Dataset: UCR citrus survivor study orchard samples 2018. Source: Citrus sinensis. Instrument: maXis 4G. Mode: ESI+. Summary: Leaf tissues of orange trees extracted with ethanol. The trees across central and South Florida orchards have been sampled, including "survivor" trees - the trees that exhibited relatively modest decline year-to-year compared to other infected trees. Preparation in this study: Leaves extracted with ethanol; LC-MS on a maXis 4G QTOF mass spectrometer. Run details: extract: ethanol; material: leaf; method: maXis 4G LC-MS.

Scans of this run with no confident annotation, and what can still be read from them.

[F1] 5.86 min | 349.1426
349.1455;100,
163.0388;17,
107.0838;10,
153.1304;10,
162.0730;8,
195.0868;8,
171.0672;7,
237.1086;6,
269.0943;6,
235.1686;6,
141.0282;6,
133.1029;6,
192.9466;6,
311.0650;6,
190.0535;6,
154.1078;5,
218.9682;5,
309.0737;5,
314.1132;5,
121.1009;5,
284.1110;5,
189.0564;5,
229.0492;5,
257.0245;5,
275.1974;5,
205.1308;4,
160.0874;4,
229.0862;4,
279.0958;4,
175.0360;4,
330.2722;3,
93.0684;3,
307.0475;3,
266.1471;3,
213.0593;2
By mass alone: 154.1078 C6H12N5+, 121.1009 C9H13+.

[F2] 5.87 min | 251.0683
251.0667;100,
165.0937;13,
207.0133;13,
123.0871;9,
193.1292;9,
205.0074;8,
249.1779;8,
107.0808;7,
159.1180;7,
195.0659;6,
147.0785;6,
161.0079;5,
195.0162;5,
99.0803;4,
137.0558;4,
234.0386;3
Composition C14H12NaO3+; not identified further. This ion alone may not settle the call.

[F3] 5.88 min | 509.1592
281.0791;100 C15H14NaO4+,
251.0678;40 C14H12NaO3+,
282.0841;35,
265.0829;20 C15H14NaO3+,
269.0763;20,
299.0920;20 C17H15O5+,
266.0829;9,
300.0946;8,
252.0725;8,
507.3302;8,
284.1032;6,
369.1062;5,
506.3270;5,
200.0479;5,
218.1213;5,
405.1226;5,
344.0807;4,
401.1319;4,
506.3623;4,
163.0387;4 C9H7O3+,
194.2267;4,
507.2618;4,
80.9453;4,
84.0801;4,
111.0775;4,
249.1916;4,
272.0728;4,
121.1034;4,
171.1039;4,
280.1255;4,
288.0920;4,
424.1355;4,
253.2180;3,
392.2539;3,
394.1324;3,
95.0812;3
Tentative composition C29H26NaO7+. A better scan would help confirm this.

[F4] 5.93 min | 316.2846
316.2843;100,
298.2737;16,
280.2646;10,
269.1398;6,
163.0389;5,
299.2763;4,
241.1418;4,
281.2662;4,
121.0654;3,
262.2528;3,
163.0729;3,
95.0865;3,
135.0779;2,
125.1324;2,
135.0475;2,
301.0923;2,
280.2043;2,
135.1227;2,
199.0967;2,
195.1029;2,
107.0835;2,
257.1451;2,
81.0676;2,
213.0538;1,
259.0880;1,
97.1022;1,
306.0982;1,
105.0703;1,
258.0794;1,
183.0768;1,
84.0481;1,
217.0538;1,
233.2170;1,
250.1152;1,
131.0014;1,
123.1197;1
Composition C18H38NO3+; not identified further.

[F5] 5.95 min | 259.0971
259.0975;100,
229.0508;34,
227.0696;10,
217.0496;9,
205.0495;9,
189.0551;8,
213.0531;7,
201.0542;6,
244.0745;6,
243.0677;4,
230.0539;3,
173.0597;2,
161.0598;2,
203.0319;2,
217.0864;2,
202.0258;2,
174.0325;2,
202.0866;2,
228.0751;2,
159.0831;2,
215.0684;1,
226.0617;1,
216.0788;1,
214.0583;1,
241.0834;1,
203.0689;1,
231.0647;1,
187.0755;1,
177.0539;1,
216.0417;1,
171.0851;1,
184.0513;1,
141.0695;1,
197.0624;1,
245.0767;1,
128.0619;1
Tentative composition C15H15O4+. May be an in-source fragment.

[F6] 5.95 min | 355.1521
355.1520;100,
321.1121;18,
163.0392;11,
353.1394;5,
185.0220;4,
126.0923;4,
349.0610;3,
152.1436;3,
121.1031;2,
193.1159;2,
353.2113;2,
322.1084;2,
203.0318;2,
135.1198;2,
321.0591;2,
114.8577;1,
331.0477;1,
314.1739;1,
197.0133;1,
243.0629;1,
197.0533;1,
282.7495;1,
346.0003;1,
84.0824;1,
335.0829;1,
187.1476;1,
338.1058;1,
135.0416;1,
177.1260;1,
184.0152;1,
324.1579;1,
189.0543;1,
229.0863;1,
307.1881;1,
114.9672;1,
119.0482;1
Tentative composition C19H24NaO5+.

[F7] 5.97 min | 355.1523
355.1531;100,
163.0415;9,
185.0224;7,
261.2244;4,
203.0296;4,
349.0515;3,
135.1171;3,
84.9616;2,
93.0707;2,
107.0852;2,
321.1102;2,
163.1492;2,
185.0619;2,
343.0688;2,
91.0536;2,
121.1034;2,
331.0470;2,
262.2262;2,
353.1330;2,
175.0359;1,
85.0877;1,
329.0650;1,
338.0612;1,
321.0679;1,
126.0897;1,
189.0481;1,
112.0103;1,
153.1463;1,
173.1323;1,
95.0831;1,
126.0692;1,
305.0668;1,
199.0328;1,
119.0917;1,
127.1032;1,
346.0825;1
By mass alone: 173.1323 C13H17+, 135.1171 C10H15+, 107.0852 C8H11+, 91.0536 C7H7+.

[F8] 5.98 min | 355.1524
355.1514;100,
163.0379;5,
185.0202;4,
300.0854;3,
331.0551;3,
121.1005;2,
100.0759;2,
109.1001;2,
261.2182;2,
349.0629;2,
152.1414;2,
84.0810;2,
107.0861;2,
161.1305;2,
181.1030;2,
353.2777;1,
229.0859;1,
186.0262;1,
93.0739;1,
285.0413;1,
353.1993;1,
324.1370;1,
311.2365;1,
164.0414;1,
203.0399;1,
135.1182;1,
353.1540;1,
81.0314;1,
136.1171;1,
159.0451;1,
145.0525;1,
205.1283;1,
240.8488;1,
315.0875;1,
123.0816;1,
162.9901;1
By mass alone: 121.1005 C9H13+, 107.0861 C8H11+, 100.0759 C5H10NO+, 84.0810 C5H10N+.

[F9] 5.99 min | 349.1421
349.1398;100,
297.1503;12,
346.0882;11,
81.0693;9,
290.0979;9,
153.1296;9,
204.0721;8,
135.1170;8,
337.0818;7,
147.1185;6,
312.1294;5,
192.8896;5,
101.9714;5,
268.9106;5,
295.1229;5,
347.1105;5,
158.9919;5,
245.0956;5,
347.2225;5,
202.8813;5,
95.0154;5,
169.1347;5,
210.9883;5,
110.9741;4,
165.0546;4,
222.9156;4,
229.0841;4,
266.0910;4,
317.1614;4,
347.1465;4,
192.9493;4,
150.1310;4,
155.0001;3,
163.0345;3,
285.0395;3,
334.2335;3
Tentative composition C20H22NaO4+. This ion alone may not settle the call.

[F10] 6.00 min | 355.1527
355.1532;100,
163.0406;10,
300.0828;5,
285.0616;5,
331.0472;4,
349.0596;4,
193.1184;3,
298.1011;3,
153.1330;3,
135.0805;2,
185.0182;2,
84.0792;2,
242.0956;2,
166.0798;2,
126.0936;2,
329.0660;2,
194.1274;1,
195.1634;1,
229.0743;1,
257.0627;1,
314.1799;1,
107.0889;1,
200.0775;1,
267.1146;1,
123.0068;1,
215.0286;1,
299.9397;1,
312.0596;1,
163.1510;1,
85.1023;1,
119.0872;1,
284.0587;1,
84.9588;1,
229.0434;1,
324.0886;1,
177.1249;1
By mass alone: 135.0805 C9H11O+.

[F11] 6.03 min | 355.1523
355.1534;100 C19H24NaO5+ precursor,
163.0391;26 C9H7O3+,
185.0223;5,
349.0555;4,
298.0898;3,
203.0284;3,
227.0556;3,
229.0830;3 C12H14NaO3+,
187.0340;2,
93.0700;2 C7H9+,
353.1401;2,
184.1893;2,
187.1445;2,
253.0890;2,
151.1148;2,
120.0490;2,
326.1491;2,
112.0800;2,
175.1095;2 C10H16NaO+,
109.0980;2,
252.7353;2,
306.9012;2,
95.0879;2,
195.1663;2,
259.1010;2,
291.1124;2,
301.0709;2,
110.0968;2,
161.0058;2,
255.0590;2,
135.1191;2,
206.0715;2,
209.0551;2,
331.0484;2,
152.1488;2,
193.1087;2
Tentative composition C19H24NaO5+.

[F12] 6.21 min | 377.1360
377.1350;100 C21H22NaO5+ precursor,
225.0167;33 C11H6NaO4+,
224.0073;14,
223.0576;12 C9H12NaO5+,
135.1163;7 C10H15+,
153.1284;7,
121.1001;5 C9H13+,
375.2145;5,
136.1204;4,
191.0648;4,
243.0394;4,
191.0331;4 C10H7O4+,
240.0903;4,
294.0412;3,
187.0381;3 C11H7O3+,
339.1565;3,
251.1223;3,
215.0325;3,
286.1106;3,
300.0224;3,
310.0444;3,
131.0854;3 C10H11+,
149.0594;3 C9H9O2+,
185.0947;3,
229.9870;3,
258.7549;3,
358.1605;3,
241.1605;3,
261.0771;2,
309.0808;2,
81.0723;2,
218.0415;2,
224.0570;2,
279.1251;2,
312.0748;2,
337.1312;2
Likely formula C21H22O5 ([M+Na]+, ion C21H22NaO5+).
Structure candidates for C21H22O5 [M+Na]+, most likely first: 14% Epoxybergamottin, CC(=CCOc1c2ccoc2cc2oc(=O)ccc12)CCC1OC1(C)C; 10% CC(=CCOc1c2occc2cc2ccc(=O)oc12)CCCC1(C)CO1; 7% Notopterol, CC(C)=CC(O)CC(C)=CCOc1c2ccoc2cc2oc(=O)ccc12; 4% CC(=CCOc1c2ccoc2cc2oc(=O)ccc12)CC=CC(C)(C)O; 4% CC(=CCOc1c2occc2cc2ccc(=O)oc12)CC=CC(C)(C)O; 61% not listed

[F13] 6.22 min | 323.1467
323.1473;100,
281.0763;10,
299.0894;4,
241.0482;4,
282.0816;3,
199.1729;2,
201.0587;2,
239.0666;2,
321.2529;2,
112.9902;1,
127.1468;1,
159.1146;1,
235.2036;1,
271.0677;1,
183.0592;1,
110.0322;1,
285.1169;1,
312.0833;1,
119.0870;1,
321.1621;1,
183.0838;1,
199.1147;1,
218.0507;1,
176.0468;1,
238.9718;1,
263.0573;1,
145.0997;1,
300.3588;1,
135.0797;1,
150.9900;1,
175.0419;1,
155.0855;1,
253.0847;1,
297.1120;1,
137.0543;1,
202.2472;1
By mass alone: 155.0855 C12H11+.

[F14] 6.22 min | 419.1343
419.1340;100 C21H23O9+ precursor,
389.0863;38 C19H17O9+ (C2H6 lost),
390.0895;10,
371.0737;10,
404.1065;7,
328.0574;6 C17H12O7+•,
346.0683;5 C17H14O8+•,
361.0937;5,
372.0858;4,
331.0442;4 C16H11O8+ (C5H12O lost),
374.0637;3,
227.0578;3,
343.0809;3 C18H15O7+ (C3H8O2 lost),
386.0996;3,
403.1027;2 C20H19O9+ (CH4 lost),
357.0564;2,
375.1069;2 C19H19O8+ (C2H4O lost),
303.0487;2 C15H11O7+,
329.0648;2 C17H13O7+ (C4H10O2 lost),
387.1028;2,
362.0978;1,
391.0910;1,
343.0438;1,
153.1295;1,
359.0425;1,
345.0942;1,
285.0341;1,
313.0325;1,
356.0534;1,
191.0717;1,
405.1206;1,
193.0838;1,
375.0681;1,
303.0853;1,
274.0482;1,
340.0544;1
Tentatively 7-Hydroxy-3,3',4',5,6,8-hexamethoxyflavone, COc1ccc(-c2oc3c(OC)c(O)c(OC)c(OC)c3c(=O)c2OC)cc1OC or a related isomer (C21H22O9, [M+H]+). Likely class: Flavonoids.
Structure candidates for C21H22O9 [M+H]+, most likely first: 30% COc1ccc(-c2oc3c(OC)c(OC)c(OC)c(O)c3c(=O)c2OC)cc1OC; 7% Natsudaidain, COc1ccc(-c2oc3c(OC)c(OC)c(OC)c(OC)c3c(=O)c2O)cc1OC; 5% 7-Hydroxy-3,3',4',5,6,8-hexamethoxyflavone, COc1ccc(-c2oc3c(OC)c(O)c(OC)c(OC)c3c(=O)c2OC)cc1OC; 3% Gardenin A, COc1cc(-c2cc(=O)c3c(O)c(OC)c(OC)c(OC)c3o2)cc(OC)c1OC; 55% not listed

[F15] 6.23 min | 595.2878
335.2590;100 C21H35O3+,
337.1406;18 C14H26O7P+,
336.2636;16,
155.0120;10,
261.2226;7,
338.1428;5,
337.2669;5,
95.0857;4 C7H11+,
415.2225;4 C21H36O6P+,
335.0775;4,
79.0544;3,
98.9834;3,
317.0600;3,
133.1019;3,
243.2133;3,
577.2813;3,
121.1030;3,
149.1318;3,
161.1328;3,
593.2338;2,
135.1145;2,
173.1333;2,
145.0973;2,
105.0686;2,
261.0374;2,
559.2603;2,
339.2527;2,
93.0695;2
Likely the lipid LPI 18:3 (C27H47O12P, [M+H]+).

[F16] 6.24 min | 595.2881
335.2594;100 C21H35O3+,
336.2611;32,
337.1450;32,
593.2327;19,
338.1430;12,
173.0181;8,
155.0117;8,
121.1010;7 C9H13+,
335.1273;7,
133.1024;6,
415.2193;6,
335.0773;5,
93.0728;5,
317.0672;5,
161.1320;5 C12H17+,
243.2160;5,
577.2687;5,
95.0890;4,
413.1573;4 C16H30O10P+,
563.1852;4,
423.2744;4,
98.9843;4,
358.1661;4,
127.0435;3,
128.9933;3,
165.0561;3,
343.1776;3,
339.1439;3,
426.4782;3,
119.0857;3,
415.1400;3,
350.1423;3,
416.2470;3,
311.0882;3,
489.1345;3,
560.2854;3
Likely the lipid LPI 18:3 (C27H47O12P, [M+H]+). A better scan would help confirm this.
